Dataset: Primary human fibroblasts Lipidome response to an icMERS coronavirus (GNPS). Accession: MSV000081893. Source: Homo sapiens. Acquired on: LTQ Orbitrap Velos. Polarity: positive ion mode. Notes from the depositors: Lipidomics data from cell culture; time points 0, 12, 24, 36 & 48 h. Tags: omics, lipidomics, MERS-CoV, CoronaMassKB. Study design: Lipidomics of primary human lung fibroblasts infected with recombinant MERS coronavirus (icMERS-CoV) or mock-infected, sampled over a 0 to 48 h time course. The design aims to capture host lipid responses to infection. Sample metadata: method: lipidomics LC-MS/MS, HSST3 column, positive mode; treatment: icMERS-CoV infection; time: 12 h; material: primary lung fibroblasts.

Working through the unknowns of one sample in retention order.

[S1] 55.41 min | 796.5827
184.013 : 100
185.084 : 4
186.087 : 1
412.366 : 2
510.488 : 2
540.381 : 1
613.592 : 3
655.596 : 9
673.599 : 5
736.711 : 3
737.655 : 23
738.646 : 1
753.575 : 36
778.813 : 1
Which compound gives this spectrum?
Ion formula C45H83NO8P+; adduct and structure open. Class: Glycerophospholipids. A better scan would help confirm this. (p = 0.91).
Assigned peaks: m/z 753.575 C44H82O7P+

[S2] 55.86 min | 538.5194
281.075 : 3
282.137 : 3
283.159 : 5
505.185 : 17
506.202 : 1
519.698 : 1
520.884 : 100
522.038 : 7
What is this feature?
Tentative composition C34H68NO3+. A better scan would help confirm this. Much of the strong signal is not assigned to this ion.

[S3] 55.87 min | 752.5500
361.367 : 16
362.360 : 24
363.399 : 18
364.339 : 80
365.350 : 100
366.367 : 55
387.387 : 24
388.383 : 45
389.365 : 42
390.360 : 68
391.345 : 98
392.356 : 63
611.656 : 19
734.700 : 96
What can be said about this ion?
Tentative composition C43H77NO7P+. The selected precursor is its M+2 isotope peak.
